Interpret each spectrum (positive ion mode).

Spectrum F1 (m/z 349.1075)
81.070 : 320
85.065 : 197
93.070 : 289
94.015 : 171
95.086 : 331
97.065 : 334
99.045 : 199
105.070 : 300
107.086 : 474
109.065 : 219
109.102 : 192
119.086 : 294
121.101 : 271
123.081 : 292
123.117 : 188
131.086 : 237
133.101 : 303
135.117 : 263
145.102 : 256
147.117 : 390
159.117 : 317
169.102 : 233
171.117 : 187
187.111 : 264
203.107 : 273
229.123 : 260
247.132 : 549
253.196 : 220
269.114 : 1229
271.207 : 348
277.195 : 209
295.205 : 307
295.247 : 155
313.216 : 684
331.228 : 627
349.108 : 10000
Ion C16H22NaO5S+, likely [M+Na]+ of C16H22O5S; structure open. This scan alone may not settle the call. Confidence 0.88. Elutes at 248 s.
Assigned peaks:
349.108 C16H22NaO5S+ precursor
269.114 C15H18NaO3+ loss of CH4O2S
247.132 C15H19O3+
203.107 C13H15O2+
187.111 C13H15O+
171.117 C13H15+
159.117 C12H15+
147.117 C11H15+
145.102 C11H13+
135.117 C10H15+
133.101 C10H13+
131.086 C10H11+
123.117 C9H15+
123.081 C8H11O+
121.101 C9H13+
119.086 C9H11+
109.102 C8H13+
109.065 C7H9O+
107.086 C8H11+
105.070 C8H9+
99.045 C5H7O2+
97.065 C6H9O+
95.086 C7H11+
93.070 C7H9+
85.065 C5H9O+
81.070 C6H9+

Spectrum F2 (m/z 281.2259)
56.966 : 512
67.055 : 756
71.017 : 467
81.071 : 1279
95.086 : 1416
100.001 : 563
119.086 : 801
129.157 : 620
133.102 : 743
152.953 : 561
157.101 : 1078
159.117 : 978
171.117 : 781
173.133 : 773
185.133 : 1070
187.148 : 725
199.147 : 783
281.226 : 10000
Ion formula probably C21H29+. Confidence 0.77. Elutes at 282 s.
Structure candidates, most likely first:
C=C1CCC2C3CC=C4C=C(C)CCC4(C)C3=CCC12C as [M+H]+: 11%
pregnenolone, CC(=O)C1CCC2C3CC=C4CC(O)CCC4(C)C3CCC12C as [M+H-2H2O]+: 5%
C=C1C=C2CCC3C(=CCC4(C)C(=C)CCC34)C2(C)CC1 as [M+H]+: 3%
something else: 81%
Assigned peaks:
281.226 C21H29+ precursor
187.148 C14H19+ loss of C7H10
185.133 C14H17+ loss of C7H12
173.133 C13H17+
171.117 C13H15+
159.117 C12H15+
157.101 C12H13+
133.102 C10H13+
119.086 C9H11+
95.086 C7H11+
81.071 C6H9+
67.055 C5H7+

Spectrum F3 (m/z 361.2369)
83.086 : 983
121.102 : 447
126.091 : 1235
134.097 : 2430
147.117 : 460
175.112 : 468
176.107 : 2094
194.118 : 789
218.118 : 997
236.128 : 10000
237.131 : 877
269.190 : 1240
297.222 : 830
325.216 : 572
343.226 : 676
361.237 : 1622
Ion formula C22H33O4+; adduct and structure open. This scan alone may not settle the call. Much of the strong signal is not assigned to this ion. Elutes at 293 s.

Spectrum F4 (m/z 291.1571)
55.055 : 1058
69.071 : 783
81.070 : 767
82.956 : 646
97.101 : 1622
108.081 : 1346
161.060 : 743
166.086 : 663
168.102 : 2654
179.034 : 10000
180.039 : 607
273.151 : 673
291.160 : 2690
Low-mass fragments fit 108.081 C7H10N+, 97.101 C7H13+, 81.070 C6H9+. Elutes at 298 s.

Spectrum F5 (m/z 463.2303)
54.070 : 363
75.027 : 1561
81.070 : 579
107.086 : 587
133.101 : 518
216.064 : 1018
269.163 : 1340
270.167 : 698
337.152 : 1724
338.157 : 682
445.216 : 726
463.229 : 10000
Ion formula probably C23H36NaO8+. This scan alone may not settle the call. Elutes at 305 s.

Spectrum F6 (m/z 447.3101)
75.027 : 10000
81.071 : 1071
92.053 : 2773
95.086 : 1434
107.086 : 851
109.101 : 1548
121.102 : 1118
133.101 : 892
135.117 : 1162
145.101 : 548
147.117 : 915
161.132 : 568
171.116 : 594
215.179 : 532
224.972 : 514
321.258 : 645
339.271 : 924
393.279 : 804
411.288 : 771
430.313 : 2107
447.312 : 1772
Ion formula probably C27H43O5+. This ion alone may not settle the call. Much of the strong signal is not assigned to this ion. Elutes at 327 s.

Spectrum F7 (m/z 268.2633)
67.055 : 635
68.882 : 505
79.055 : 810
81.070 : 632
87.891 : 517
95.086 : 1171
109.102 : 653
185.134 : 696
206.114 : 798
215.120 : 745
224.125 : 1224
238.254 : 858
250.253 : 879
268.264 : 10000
Ion formula probably C17H34NO+. Confidence 0.87. Elutes at 335 s.
Assigned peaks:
268.264 C17H34NO+ precursor
250.253 C17H32N+ loss of H2O
238.254 C16H32N+ loss of CH2O
109.102 C8H13+
95.086 C7H11+
81.070 C6H9+
79.055 C6H7+
67.055 C5H7+

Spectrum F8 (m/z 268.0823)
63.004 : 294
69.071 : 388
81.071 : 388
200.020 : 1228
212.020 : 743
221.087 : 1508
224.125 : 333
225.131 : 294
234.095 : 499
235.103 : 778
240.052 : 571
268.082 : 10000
Formula candidates: C13H18NOS2+ 0.73. The first would be C13H17NOS2 as [M+H]+. Assuming C13H18NOS2+: fragment formulas: 240.052 C11H14NOS2+, 234.095 C13H16NOS+, 212.020 C9H10NOS2+, 200.020 C8H10NOS2+, 81.071 C6H9+, 69.071 C5H9+. Mass differences fit C2H4 to 240.052, H2S to 234.095, C4H8 to 212.020, C5H8 to 200.020. Elutes at 350 s.

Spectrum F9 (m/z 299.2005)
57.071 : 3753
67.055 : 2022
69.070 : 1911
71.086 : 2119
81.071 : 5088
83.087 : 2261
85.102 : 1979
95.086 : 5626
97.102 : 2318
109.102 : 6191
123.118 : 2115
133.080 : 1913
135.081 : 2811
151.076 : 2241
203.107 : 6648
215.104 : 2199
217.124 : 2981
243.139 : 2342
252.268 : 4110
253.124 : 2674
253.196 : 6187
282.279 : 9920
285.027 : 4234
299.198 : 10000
Ion formula probably C20H27O2+. Confidence 0.75. Elutes at 352 s.
Assigned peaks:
299.198 C20H27O2+ precursor
253.196 C19H25+ loss of CH2O2
243.139 C16H19O2+ loss of C4H8
203.107 C13H15O2+ loss of C7H12
151.076 C9H11O2+
135.081 C9H11O+
123.118 C9H15+
109.102 C8H13+
97.102 C7H13+
95.086 C7H11+
85.102 C6H13+
83.087 C6H11+
81.071 C6H9+
71.086 C5H11+
69.070 C5H9+
67.055 C5H7+
57.071 C4H9+

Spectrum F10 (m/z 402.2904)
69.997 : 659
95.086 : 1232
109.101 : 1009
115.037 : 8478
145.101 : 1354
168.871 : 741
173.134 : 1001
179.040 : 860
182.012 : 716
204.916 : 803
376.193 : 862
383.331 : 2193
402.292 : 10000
Ion C20H42NaO6+, likely [M+Na]+ of C20H42O6; structure open. The selected precursor is its M+1 isotope peak. Confidence 0.70. Elutes at 362 s.

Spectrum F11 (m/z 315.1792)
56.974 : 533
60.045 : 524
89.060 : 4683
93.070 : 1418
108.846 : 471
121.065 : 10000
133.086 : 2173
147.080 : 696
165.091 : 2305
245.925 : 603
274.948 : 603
Likely 2-[2-[2-[2-(2-phenoxyethoxy)ethoxy]ethoxy]ethoxy]ethanol, OCCOCCOCCOCCOCCOc1ccccc1 (C16H26O6, [M+H]+). Confidence 0.72. Elutes at 381 s.
Structure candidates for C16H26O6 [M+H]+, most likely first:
2-[2-[2-[2-(2-phenoxyethoxy)ethoxy]ethoxy]ethoxy]ethanol, OCCOCCOCCOCCOCCOc1ccccc1: 72%
something else: 28%
Assigned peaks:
165.091 C10H13O2+ from *CCOCCOc1ccccc1
147.080 C10H11O+
133.086 C6H13O3+ from *CCOCCOCCO
121.065 C8H9O+ from *CCOc1ccccc1
93.070 C7H9+
89.060 C4H9O2+ from *CCOCCO

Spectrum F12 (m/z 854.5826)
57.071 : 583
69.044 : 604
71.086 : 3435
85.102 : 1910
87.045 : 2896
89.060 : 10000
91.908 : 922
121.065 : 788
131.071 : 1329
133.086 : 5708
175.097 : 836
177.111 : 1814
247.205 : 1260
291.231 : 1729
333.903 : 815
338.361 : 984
[M+NH4]+ of C43H80O15; a weak lead is CCCCCCCCCc1ccc(OCCOCCOCCOCCOCCOCCOCCOCCOCCOCCOCCOCCOCCOCCO)cc1 or something close to it. Confidence 0.52. Elutes at 407 s.
Structure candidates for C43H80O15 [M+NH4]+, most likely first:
CCCCCCCCCc1ccc(OCCOCCOCCOCCOCCOCCOCCOCCOCCOCCOCCOCCOCCOCCO)cc1: 33%
CCC(C)CCC(CC)c1ccc(OCCOCCOCCOCCOCCOCCOCCOCCOCCOCCOCCOCCOCCOCCO)cc1: 6%
CCCCCCC(C)(C)c1ccc(OCCOCCOCCOCCOCCOCCOCCOCCOCCOCCOCCOCCOCCOCCO)cc1: 4%
something else: 57%
Assigned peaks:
247.205 C17H27O+
177.111 C8H17O4+
175.097 C8H15O4+
133.086 C6H13O3+
131.071 C6H11O3+
121.065 C8H9O+
89.060 C4H9O2+
87.045 C4H7O2+
85.102 C6H13+
71.086 C5H11+
57.071 C4H9+

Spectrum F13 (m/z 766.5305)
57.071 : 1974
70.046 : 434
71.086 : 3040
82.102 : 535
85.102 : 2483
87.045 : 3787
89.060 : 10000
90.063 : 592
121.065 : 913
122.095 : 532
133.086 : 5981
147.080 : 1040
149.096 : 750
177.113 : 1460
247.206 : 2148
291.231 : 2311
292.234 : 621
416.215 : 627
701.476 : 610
[M+NH4]+ of C39H72O13; a weak lead is CCCCCCCCCc1ccc(OCCOCCOCCOCCOCCOCCOCCOCCOCCOCCOCCOCCO)cc1 or something close to it. Confidence 0.53. Elutes at 408 s.
Structure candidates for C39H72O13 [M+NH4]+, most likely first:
CCCCCCCCCc1ccc(OCCOCCOCCOCCOCCOCCOCCOCCOCCOCCOCCOCCO)cc1: 34%
CCCCCCC(C)(C)c1ccc(OCCOCCOCCOCCOCCOCCOCCOCCOCCOCCOCCOCCO)cc1: 10%
CCC(C)CCC(CC)c1ccc(OCCOCCOCCOCCOCCOCCOCCOCCOCCOCCOCCOCCO)cc1: 6%
CCCCC(CCCC)c1ccc(OCCOCCOCCOCCOCCOCCOCCOCCOCCOCCOCCOCCO)cc1: 3%
something else: 47%
Assigned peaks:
247.206 C17H27O+
177.113 C8H17O4+
149.096 C10H13O+
147.080 C10H11O+
133.086 C6H13O3+
121.065 C8H9O+
89.060 C4H9O2+
87.045 C4H7O2+
85.102 C6H13+
71.086 C5H11+
57.071 C4H9+

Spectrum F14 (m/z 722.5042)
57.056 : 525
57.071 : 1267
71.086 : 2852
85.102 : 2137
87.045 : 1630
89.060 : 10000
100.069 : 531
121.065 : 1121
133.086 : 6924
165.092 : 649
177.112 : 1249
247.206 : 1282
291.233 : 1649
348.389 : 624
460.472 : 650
[M+NH4]+ of C37H68O12; a weak lead is CCCCCCCCCc1ccc(OCCOCCOCCOCCOCCOCCOCCOCCOCCOCCOCCO)cc1 or something close to it. Confidence 0.52. Elutes at 409 s.
Structure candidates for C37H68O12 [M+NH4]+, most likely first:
CCCCCCCCCc1ccc(OCCOCCOCCOCCOCCOCCOCCOCCOCCOCCOCCO)cc1: 37%
CCCCCCC(C)(C)c1ccc(OCCOCCOCCOCCOCCOCCOCCOCCOCCOCCOCCO)cc1: 11%
CCC(C)CCC(CC)c1ccc(OCCOCCOCCOCCOCCOCCOCCOCCOCCOCCOCCO)cc1: 6%
something else: 46%
Assigned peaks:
291.233 C19H31O2+
247.206 C17H27O+
177.112 C8H17O4+
165.092 C10H13O2+
133.086 C6H13O3+
121.065 C8H9O+
89.060 C4H9O2+
87.045 C4H7O2+
85.102 C6H13+
71.086 C5H11+
57.071 C4H9+

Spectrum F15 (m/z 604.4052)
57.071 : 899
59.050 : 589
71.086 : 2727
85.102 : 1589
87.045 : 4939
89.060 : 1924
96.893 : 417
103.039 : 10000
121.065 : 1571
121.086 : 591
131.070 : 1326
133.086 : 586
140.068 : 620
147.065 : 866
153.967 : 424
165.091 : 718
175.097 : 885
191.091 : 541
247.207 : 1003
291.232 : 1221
Tentatively CCCCCCCCCc1ccc(OCCOCCOCCOCCOCCOCCOCCOCC(=O)O)cc1 (C31H54O10, [M+NH4]+). Confidence 0.51. Elutes at 409 s.
Structure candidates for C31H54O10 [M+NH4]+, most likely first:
CCCCCCCCCc1ccc(OCCOCCOCCOCCOCCOCCOCCOCC(=O)O)cc1: 51%
CCC(C)CCC(CC)c1ccc(OCCOCCOCCOCCOCCOCCOCCOCC(=O)O)cc1: 7%
something else: 42%
Assigned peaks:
291.232 C19H31O2+
247.207 C17H27O+
191.091 C8H15O5+
175.097 C8H15O4+
165.091 C10H13O2+
147.065 C6H11O4+
133.086 C6H13O3+
131.070 C6H11O3+
121.086 C5H13O3+
121.065 C8H9O+
103.039 C4H7O3+
89.060 C4H9O2+
87.045 C4H7O2+
85.102 C6H13+
71.086 C5H11+
59.050 C3H7O+
57.071 C4H9+

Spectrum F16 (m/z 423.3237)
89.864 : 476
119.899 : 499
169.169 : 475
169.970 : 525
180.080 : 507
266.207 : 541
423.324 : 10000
Ion formula C27H44NaO2+; adduct and structure open. This ion alone may not settle the call. Elutes at 501 s.

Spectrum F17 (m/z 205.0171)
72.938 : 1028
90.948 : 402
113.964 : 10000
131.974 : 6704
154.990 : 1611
Reads as inorganic or metal-containing ion. Confidence 0.80. Elutes at 720 s.

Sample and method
Organism: Rattus norvegicus
Acquired on: Q Exactive
Study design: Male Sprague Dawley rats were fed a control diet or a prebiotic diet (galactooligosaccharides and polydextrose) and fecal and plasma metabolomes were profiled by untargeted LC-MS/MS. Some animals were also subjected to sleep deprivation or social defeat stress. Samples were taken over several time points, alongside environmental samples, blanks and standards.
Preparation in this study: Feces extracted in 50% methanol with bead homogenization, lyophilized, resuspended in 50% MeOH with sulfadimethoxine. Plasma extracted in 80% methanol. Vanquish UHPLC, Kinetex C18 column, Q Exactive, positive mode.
Time: time point 3
Strain: Sprague Dawley
Latitude and longitude as deposited: 42.06 N, 87.67 W
Treatment: prebiotic diet (GOS and polydextrose)
Material: feces
Extract: methanol-water methanol-water (1:1)
Method: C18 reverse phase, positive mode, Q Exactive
Sleep: sleep deprivation
Dataset: ONR Primary - Stool and Plasma
